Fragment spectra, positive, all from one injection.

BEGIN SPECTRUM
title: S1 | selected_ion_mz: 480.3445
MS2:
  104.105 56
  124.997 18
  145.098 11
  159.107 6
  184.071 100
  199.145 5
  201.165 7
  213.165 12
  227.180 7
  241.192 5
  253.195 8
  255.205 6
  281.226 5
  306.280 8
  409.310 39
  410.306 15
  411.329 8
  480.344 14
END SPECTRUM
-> Assigned ions: 184.071 C5H15NO4P+, 104.105 C5H14NO+. A weak lead: LPC O-16:1, C24H50NO6P, [M+H]+. It comes off at 5.8 min.

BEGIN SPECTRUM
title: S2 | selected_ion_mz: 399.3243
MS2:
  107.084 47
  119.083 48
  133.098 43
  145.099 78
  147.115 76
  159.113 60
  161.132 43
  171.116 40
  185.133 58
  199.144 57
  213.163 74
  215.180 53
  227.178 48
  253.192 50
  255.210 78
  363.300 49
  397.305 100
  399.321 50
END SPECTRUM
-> Precursor loses 2 H2O to 363.300. Fragments: 255.210 C19H27+, 215.180 C16H23+, 213.163 C16H21+, 185.133 C14H17+, 147.115 C11H15+, 145.099 C11H13+. Tentative composition C27H43O2+. It comes off at 5.7 min.

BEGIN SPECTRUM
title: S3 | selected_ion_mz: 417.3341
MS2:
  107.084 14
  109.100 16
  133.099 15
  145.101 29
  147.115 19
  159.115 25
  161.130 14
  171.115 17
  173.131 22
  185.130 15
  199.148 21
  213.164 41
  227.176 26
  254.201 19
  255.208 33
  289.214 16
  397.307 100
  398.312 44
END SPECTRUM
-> Assigned ions: 255.208 C19H27+, 213.164 C16H21+, 199.148 C15H19+, 173.131 C13H17+, 159.115 C12H15+, 145.101 C11H13+. Ion formula C27H45O3+; adduct and structure open. Likely class: Steroids and steroid derivatives. It comes off at 5.7 min.

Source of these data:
Source given for the study: animalia
MS platform: maXis
Preparation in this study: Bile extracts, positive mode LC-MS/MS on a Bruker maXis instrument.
Material: bile
Method: positive mode LC-MS/MS, maXis
Dataset: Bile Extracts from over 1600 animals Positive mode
Tags: Bile Acids, Animals, Bile Salts
Accession: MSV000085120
